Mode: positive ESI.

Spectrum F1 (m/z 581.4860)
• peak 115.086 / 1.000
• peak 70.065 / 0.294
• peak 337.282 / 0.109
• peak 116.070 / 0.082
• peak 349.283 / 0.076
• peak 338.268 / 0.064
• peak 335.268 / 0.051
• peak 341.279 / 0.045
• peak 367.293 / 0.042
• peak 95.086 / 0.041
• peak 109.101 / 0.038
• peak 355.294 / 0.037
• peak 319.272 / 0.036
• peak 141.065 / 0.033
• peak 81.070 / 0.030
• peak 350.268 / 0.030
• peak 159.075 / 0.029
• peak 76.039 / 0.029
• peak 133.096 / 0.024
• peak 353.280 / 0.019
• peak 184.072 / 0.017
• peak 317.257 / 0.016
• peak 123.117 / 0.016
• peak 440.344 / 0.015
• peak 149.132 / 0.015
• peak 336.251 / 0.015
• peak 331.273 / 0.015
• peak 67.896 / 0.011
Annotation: Tentatively CCCCCCC=CCCCCCCCC(=O)OC(CCCCCC)CCCCCC(=O)NC(CCCN)C(=O)O or a related isomer (C34H64N2O5, [M+H]+). Class: Carboxylic acids and derivatives. Estimated probability 0.51. RT 1556 s.
Chance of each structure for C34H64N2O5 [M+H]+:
  CCCCCC=CCCCCCCCC(=O)OC(CCCCCC)CCCCCCC(=O)NC(CCCN)C(=O)O: 0.07
  CCCCCCCCCC=CC(CCCCCCC(=O)NC(CCCN)C(=O)O)OC(=O)CCCCCCCCC: 0.05
  CCCCCCC=CCCCCCCCC(=O)OC(CCCCCC)CCCCCC(=O)NC(CCCN)C(=O)O: 0.03
  CCCCC=CCCCCCCCC(=O)OC(CCCCCCC)CCCCCCC(=O)NC(CCCN)C(=O)O: 0.03
  none of these: 0.82
Peak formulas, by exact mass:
  70.065: C4H8N+
  95.086: C7H11+
  115.086: C5H11N2O+
  116.070: C5H10NO2+
  335.268: C20H35N2O2+
  338.268: C20H36NO3+
  341.279: C19H37N2O3+
  349.283: C21H37N2O2+

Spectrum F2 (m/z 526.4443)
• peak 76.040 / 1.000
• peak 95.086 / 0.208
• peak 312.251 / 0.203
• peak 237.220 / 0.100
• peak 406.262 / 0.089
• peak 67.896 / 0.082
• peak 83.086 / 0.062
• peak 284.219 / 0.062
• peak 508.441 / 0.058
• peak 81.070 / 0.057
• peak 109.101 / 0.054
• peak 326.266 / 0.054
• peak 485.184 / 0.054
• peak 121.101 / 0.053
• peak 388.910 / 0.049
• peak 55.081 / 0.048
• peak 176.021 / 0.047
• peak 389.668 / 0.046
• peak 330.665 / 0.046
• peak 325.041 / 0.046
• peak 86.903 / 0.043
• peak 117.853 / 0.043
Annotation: Best ion formula, uncertain: C31H60NO5+. Estimated probability 0.81. RT 1568 s.
Chance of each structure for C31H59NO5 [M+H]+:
  2-(7-octadecanoyloxyundecanoylamino)acetic acid, CCCCCCCCCCCCCCCCCC(=O)OC(CCCC)CCCCCC(=O)NCC(=O)O: 0.11
  2-(7-hexadecanoyloxytridecanoylamino)acetic acid, CCCCCCCCCCCCCCCC(=O)OC(CCCCCC)CCCCCC(=O)NCC(=O)O: 0.08
  2-(7-heptadecanoyloxydodecanoylamino)acetic acid, CCCCCCCCCCCCCCCCC(=O)OC(CCCCC)CCCCCC(=O)NCC(=O)O: 0.08
  2-(7-nonadecanoyloxydecanoylamino)acetic acid, CCCCCCCCCCCCCCCCCCC(=O)OC(CCC)CCCCCC(=O)NCC(=O)O: 0.05
  2-(9-undecanoyloxyoctadecanoylamino)acetic acid, CCCCCCCCCCC(=O)OC(CCCCCCCCC)CCCCCCCC(=O)NCC(=O)O: 0.05
  none of these: 0.63
Peak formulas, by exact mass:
  76.040: C2H6NO2+
  81.070: C6H9+
  83.086: C6H11+
  95.086: C7H11+
  109.101: C8H13+
  121.101: C9H13+
  237.220: C16H29O+

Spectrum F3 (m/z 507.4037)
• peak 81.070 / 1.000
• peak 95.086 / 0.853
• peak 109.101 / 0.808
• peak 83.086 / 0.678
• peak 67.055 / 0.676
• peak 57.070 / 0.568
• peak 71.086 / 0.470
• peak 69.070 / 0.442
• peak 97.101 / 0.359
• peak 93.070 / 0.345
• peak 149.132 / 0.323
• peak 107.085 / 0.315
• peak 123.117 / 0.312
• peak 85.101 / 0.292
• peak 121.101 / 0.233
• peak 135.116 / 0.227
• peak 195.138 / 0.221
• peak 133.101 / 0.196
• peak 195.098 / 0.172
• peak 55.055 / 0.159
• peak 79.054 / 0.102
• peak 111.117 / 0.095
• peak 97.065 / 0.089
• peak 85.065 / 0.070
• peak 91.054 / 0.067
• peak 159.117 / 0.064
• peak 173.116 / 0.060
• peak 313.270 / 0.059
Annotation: Best ion formula, uncertain: C31H55O5+. RT 1572 s.
Peak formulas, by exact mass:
  55.055: C4H7+
  57.070: C4H9+
  67.055: C5H7+
  69.070: C5H9+
  71.086: C5H11+
  79.054: C6H7+
  81.070: C6H9+
  83.086: C6H11+
  85.065: C5H9O+
  85.101: C6H13+
  91.054: C7H7+
  93.070: C7H9+
  95.086: C7H11+
  97.065: C6H9O+
  97.101: C7H13+
  107.085: C8H11+
  109.101: C8H13+
  111.117: C8H15+
  121.101: C9H13+
  123.117: C9H15+
  133.101: C10H13+
  135.116: C10H15+
  149.132: C11H17+
  159.117: C12H15+
  173.116: C9H17O3+
  195.138: C12H19O2+

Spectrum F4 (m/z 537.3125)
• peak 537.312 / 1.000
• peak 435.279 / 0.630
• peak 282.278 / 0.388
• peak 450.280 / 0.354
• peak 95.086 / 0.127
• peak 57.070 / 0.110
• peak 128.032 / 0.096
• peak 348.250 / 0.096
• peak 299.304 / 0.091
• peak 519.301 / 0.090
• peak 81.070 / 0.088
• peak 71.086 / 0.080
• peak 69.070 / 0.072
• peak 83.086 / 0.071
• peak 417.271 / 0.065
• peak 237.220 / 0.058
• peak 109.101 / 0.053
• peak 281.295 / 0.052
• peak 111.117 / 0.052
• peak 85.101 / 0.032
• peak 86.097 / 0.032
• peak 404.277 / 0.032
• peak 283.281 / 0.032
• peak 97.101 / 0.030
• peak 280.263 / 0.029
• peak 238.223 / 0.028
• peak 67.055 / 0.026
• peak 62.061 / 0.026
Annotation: Ion formula C26H46N2NaO8+; adduct and structure open. Estimated probability 0.94. RT 1576 s.
Peak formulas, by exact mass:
  57.070: C4H9+
  62.061: C2H8NO+
  67.055: C5H7+
  69.070: C5H9+
  71.086: C5H11+
  81.070: C6H9+
  83.086: C6H11+
  85.101: C6H13+
  86.097: C5H12N+
  95.086: C7H11+
  97.101: C7H13+
  109.101: C8H13+
  111.117: C8H15+
  128.032: C3H7NNaO3+
  237.220: C16H29O+
  280.263: C18H34NO+
  281.295: C18H37N2+
  282.278: C18H36NO+
  299.304: C18H39N2O+
  348.250: C19H35NNaO3+ loss of C7H11NO5
  417.271: C22H38N2NaO4+ loss of C4H8O4
  537.312: C26H46N2NaO8+ precursor

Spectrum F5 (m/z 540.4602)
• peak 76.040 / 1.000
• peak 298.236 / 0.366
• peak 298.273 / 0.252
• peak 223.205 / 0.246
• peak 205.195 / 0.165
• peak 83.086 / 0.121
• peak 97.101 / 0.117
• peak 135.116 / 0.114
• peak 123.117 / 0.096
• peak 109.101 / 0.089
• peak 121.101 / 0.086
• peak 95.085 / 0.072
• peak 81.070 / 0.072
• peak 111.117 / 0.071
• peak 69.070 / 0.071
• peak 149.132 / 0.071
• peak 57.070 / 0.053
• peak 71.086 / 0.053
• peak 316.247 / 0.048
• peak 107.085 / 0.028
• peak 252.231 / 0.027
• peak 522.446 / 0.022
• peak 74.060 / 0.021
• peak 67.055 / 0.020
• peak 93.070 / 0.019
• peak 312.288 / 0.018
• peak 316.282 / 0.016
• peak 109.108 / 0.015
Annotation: Tentatively CC(C)CCCCCCCCCCCC(=O)OC(CCCCCCCCCC(C)C)CC(=O)NCC(=O)O or a related isomer (C32H61NO5, [M+H]+). Class: Carboxylic acids and derivatives. Estimated probability 0.51. RT 1596 s.
Chance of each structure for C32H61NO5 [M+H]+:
  CC(C)CCCCCCCCCCCC(=O)OC(CCCCCCCCCC(C)C)CC(=O)NCC(=O)O: 0.25
  2-(8-pentadecanoyloxypentadecanoylamino)acetic acid, CCCCCCCCCCCCCCC(=O)OC(CCCCCCC)CCCCCCC(=O)NCC(=O)O: 0.07
  none of these: 0.68
Peak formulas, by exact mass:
  57.070: C4H9+
  69.070: C5H9+
  71.086: C5H11+
  76.040: C2H6NO2+
  81.070: C6H9+
  83.086: C6H11+
  95.085: C7H11+
  97.101: C7H13+
  109.101: C8H13+
  111.117: C8H15+
  121.101: C9H13+
  123.117: C9H15+
  135.116: C10H15+
  149.132: C11H17+
  205.195: C15H25+
  223.205: C15H27O+
  298.236: C17H32NO3+
  298.273: C18H36NO2+
  316.247: C17H34NO4+

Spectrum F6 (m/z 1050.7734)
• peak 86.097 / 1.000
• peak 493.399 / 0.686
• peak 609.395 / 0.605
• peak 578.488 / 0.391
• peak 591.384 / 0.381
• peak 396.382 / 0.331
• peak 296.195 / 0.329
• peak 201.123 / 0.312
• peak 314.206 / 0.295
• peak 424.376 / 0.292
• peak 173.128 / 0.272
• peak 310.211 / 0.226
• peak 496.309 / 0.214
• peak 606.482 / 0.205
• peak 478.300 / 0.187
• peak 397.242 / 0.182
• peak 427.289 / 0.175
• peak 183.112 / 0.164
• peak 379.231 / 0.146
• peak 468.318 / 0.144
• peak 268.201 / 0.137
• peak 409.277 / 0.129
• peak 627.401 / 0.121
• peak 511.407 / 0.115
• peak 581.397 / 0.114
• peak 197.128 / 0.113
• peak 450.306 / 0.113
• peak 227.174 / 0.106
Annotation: Low-mass fragments fit 173.128 C8H17N2O2+, 86.097 C5H12N+. RT 1606 s.

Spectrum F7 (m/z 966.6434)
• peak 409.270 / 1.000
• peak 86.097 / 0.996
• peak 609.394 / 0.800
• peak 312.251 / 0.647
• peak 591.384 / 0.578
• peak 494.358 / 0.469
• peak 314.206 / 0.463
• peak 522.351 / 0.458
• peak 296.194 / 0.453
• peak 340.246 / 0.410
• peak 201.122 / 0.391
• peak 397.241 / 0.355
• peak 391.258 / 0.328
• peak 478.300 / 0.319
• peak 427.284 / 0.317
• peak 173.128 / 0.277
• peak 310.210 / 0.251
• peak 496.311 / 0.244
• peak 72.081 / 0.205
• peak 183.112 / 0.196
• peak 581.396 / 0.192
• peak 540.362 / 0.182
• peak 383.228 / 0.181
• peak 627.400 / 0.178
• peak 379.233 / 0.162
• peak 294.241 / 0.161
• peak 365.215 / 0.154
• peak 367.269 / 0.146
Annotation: Low-mass fragments fit 86.097 C5H12N+, 72.081 C4H10N+. RT 1620 s.

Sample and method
Sample origin: Polaribacter dokdonensis
Acquired on: Q Exactive Plus
Preparation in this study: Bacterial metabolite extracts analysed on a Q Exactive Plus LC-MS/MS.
Setting: Wadden Sea isolate
Material: bacterial metabolite extract
Title: microbeMASST submission MPI Bremen
